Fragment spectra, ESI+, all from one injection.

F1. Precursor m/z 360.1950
56.0499 9 C3H6N+
70.0288 78 C3H4NO+
70.0652 86 C4H8N+
72.0809 8 C4H10N+
84.0811 7 C5H10N+
86.0969 27 C5H12N+
104.0530 26 C4H10NS+
116.0706 39 C5H10NO2+
120.0810 13 C8H10N+
129.1020 6 C6H13N2O+
132.1018 5 C6H14NO2+
146.0963 8 C10H12N+
172.0759 24 C11H10NO+
181.0972 5 C9H13N2O2+
189.1024 68 C11H13N2O+
200.0709 5 C4H14N3O4S+
201.1051 10 C9H17N2OS+
215.1395 12 C10H19N2O3+
217.0974 63
217.1332 10 C13H17N2O+
229.0997 12
229.1548 88 C11H21N2O3+
234.1489 6 C14H20NO2+
243.1335 6 C11H19N2O4+
245.0924 100
245.1273 11
314.1503 4
360.1962 51 C16H30N3O4S+ (precursor)
Annotation: Tentative composition C16H30N3O4S+. The call may need more than this one scan. The spectrum may be mixed. RT = 7.4 min Energy setting: 30.
Structure candidates for C16H29N3O4S [M+H]+, most likely first: Met-Ile-Pro, CCC(C)C(NC(=O)C(N)CCSC)C(=O)N1CCCC1C(=O)O (14%); something else (86%)

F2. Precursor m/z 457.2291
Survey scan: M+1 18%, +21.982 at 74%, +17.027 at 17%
70.0652 57 C4H8N+
72.0809 20 C4H10N+
84.0448 9 C4H6NO+
84.0813 45 C5H10N+
86.0969 48 C5H12N+
110.0713 8 C5H8N3+
116.0710 7 C5H10NO2+
120.0812 9 C8H10N+
126.0913 14 C7H12NO+
129.1019 11 C6H13N2O+
211.8403 6
230.1564 6
259.0974 6
264.1707 90 C14H22N3O2+
274.1397 9 C11H20N3O5+
305.1990 8
310.1767 27 C15H24N3O4+
317.2074 5 C15H29N2O5+
323.2069 15
351.2028 27
361.3918 6
365.2200 15
369.2141 46 C17H29N4O5+ loss of C3H4O3
393.2151 21
411.1671 8
411.2243 100 C19H31N4O6+ loss of CH2O2
415.2206 12
439.2202 30 C20H31N4O7+ loss of H2O
Annotation: Likely formula C20H32N4O8 ([M+H]+, ion C20H33N4O8+). RT = 7.4 min Energy setting: 30.
Structure candidates for C20H32N4O8 [M+H]+, most likely first: CC(=O)NC(CCCCN1CC(=O)N(CCCCC(NC(C)=O)C(=O)O)CC1=O)C(=O)O (in silico) (12%); something else (88%)

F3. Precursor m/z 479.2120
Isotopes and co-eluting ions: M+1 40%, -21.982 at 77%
60.0446 6 C2H6NO+
70.0652 71 C4H8N+
72.0808 17 C4H10N+
84.0449 8 C4H6NO+
84.0812 26 C5H10N+
86.0969 46 C5H12N+
110.0711 12 C5H8N3+
116.0706 22 C5H10NO2+
120.0809 61 C8H10N+
124.0398 7 C6H6NO2+
129.1019 11 C6H13N2O+
157.1133 6
217.0821 9 C8H13N2O5+
247.7438 6
263.1388 37 C14H19N2O3+
296.1118 8 C12H16N4O5+•
296.1519 7
303.1783 9 C13H28NaO6+
328.8056 6
335.3708 6
346.1398 19 C17H20N3O5+
391.1966 30 C17H28N4NaO5+ loss of C3H4O3
403.1983 6 C20H27N4O5+ loss of H5NaO3
479.2091 100 C20H32N4NaO8+ (precursor)
Annotation: Tentative composition C20H32N4NaO8+. Another ion of the same compound would help confirm this. RT = 7.4 min Energy setting: 30.

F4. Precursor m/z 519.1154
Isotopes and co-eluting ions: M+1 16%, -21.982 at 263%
60.0448 2
70.0652 13 C4H8N+
72.0806 8 C4H10N+
84.0812 10 C5H10N+
86.0969 14 C5H12N+
110.0710 5 C5H8N3+
116.0707 4
120.0804 5 C8H10N+
129.1023 5 C6H13N2O+
136.0755 3
193.9344 2
194.0429 4 C7H9NNaO4+
201.0634 6 C9H10N2NaO2+
225.7832 3
304.0728 20
383.0529 3
475.1264 100 C19H24N4NaO7S+ loss of CO2
Annotation: Tentative composition C20H24N4NaO9S+. RT = 7.4 min Energy setting: 30.

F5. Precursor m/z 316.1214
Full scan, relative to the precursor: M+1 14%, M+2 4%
148.0759 4
176.1071 7 C11H14NO+
192.1384 7 C12H18NO+
216.1384 7 C14H18NO+ loss of H4O4S
234.1490 100 C14H20NO2+ loss of H2O3S
235.1530 3
316.1217 14 C14H22NO5S+ (precursor)
Annotation: Tentative composition C14H22NO5S+. RT = 7.4 min Energy setting: 30.

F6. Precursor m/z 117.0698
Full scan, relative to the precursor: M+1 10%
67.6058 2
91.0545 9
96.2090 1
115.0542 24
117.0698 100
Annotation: Composition C9H9+; not identified further. RT = 7.4 min Energy setting: 30.

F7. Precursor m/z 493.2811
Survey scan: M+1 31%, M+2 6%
84.0814 2 C5H10N+
98.0967 5 C6H12N+
100.0759 3 C5H10NO+
110.0959 1
112.1121 3 C7H14N+
113.0707 1
119.0492 5 C8H7O+
120.0571 3 C8H8O+•
129.1387 3 C7H17N2+
155.1179 13 C8H15N2O+
169.1333 1
212.1757 3 C11H22N3O+
214.1911 2 C11H24N3O+
229.2025 6 C11H25N4O+
247.0746 1
251.0704 9 C16H11O3+
253.0857 2 C16H13O3+
265.0859 30 C17H13O3+
269.0811 1 C16H13O4+
322.1438 4 C20H20NO3+
348.1218 1
348.1638 1
366.1694 1
419.1971 2 C25H27N2O4+ loss of C3H10N2
450.2382 3 C26H32N3O4+ loss of C2H5N
464.2546 3 C27H34N3O4+ loss of CH3N
476.2536 2 C28H34N3O4+ loss of NH3
493.2811 100 C28H37N4O4+ (precursor)
Annotation: [M+H]+ of C28H36N4O4; a weak lead is O=C1C2c3cc(ccc3OC2c2ccc(O)cc2)C2CC(O)=NCCCN1CCCCNCCCN2 or something close to it. RT = 7.5 min Energy setting: 30.
Structure candidates for C28H36N4O4 [M+H]+, most likely first: O=C1C2c3cc(ccc3OC2c2ccc(O)cc2)C2CC(O)=NCCCN1CCCCNCCCN2 (35%); O=C1CC2NCCCNCCCCN(CCCN1)C(=O)C=Cc1ccc(O)c(c1)Oc1ccc2cc1 (12%); O=C1CC2NCCCNCCCCN(CCCN1)C(=O)C1c3c(cccc32)OC1c1ccc(O)cc1 (11%); O=C1CC2NCCCCNCCCN(CCCN1)C(=O)C1c3cc2ccc3OC1c1ccc(O)cc1 (6%); something else (36%)

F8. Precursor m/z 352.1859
60.0446 6 C2H6NO+
70.0654 4 C4H8N+
72.0808 20 C4H10N+
84.0815 2
86.0969 10 C5H12N+
87.0560 8 C3H7N2O+
114.0662 2
114.0912 8 C6H12NO+
116.0713 3
120.0808 15 C8H10N+
159.1129 100 C7H15N2O2+
159.1351 2
166.0863 19 C9H12NO2+
187.1078 53 C8H15N2O3+
334.1714 2
Annotation: [M+H]+ of C17H25N3O5; probably Ser-Val-Phe, CC(C)C(NC(=O)C(N)CO)C(=O)NC(Cc1ccccc1)C(=O)O or a near isomer. RT = 7.5 min Energy setting: 30.
Structure candidates for C17H25N3O5 [M+H]+, most likely first: Ser-Val-Phe, CC(C)C(NC(=O)C(N)CO)C(=O)NC(Cc1ccccc1)C(=O)O (72%); something else (28%)

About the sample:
Acquired on: Thermo Q Exactive Orbitrap
Study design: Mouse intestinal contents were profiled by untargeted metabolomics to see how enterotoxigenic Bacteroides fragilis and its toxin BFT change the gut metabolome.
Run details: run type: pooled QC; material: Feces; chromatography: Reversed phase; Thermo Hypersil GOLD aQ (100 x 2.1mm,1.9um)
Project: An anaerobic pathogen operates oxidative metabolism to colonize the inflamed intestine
